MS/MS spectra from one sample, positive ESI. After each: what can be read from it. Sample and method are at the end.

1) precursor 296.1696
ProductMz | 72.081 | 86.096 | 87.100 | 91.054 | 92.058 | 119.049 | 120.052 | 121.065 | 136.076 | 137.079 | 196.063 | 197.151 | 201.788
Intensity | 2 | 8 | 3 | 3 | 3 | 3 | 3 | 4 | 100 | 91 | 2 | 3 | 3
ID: Fragments with one fitting formula: 136.076 C8H10NO+, 86.096 C5H12N+. Formula: undetermined. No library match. RT = 112 s

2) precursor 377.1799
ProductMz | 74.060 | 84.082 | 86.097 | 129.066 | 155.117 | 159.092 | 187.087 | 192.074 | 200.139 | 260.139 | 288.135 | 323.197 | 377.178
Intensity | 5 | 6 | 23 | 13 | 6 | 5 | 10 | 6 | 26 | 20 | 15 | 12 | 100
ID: Fragments with one fitting formula: 159.092 C10H11N2+, 129.066 C5H9N2O2+, 86.097 C5H12N+, 74.060 C3H8NO+. Formula: undetermined. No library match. RT = 112 s

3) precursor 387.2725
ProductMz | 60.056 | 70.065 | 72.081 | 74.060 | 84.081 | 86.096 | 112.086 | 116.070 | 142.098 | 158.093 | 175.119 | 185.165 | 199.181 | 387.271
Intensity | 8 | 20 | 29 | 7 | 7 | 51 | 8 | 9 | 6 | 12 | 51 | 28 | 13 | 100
label | - | C4H8N+ | C4H10N+ | C3H8NO+ | C5H10N+ | C5H12N+ | - | C5H10NO2+ | C6H12N3O+ | C6H12N3O2+ | C6H15N4O2+ | C10H21N2O+ | C11H23N2O+ | precursor
ID: Tentatively VIR, CCC(C)C(NC(=O)C(N)C(C)C)C(=O)NC(CCCN=C(N)N)C(=O)O or a related isomer (C17H34N6O4, [M+H]+). Estimated probability 0.52. RT = 116 s.
Ranked candidates for C17H34N6O4 [M+H]+: VIR, CCC(C)C(NC(=O)C(N)C(C)C)C(=O)NC(CCCN=C(N)N)C(=O)O, p=18% | valylleucylarginine, CC(C)CC(NC(=O)C(N)C(C)C)C(=O)NC(CCCN=C(N)N)C(=O)O, p=10% | other, p=72%

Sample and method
Organism: Homo sapiens
Instrument: Q Exactive
Clinical group: rheumatoid arthritis
Time: 14 days before diet
Material: feces
Treatment: Rox diet
Title: Pilot Data - Human Rheumatoid arthritis
Keywords: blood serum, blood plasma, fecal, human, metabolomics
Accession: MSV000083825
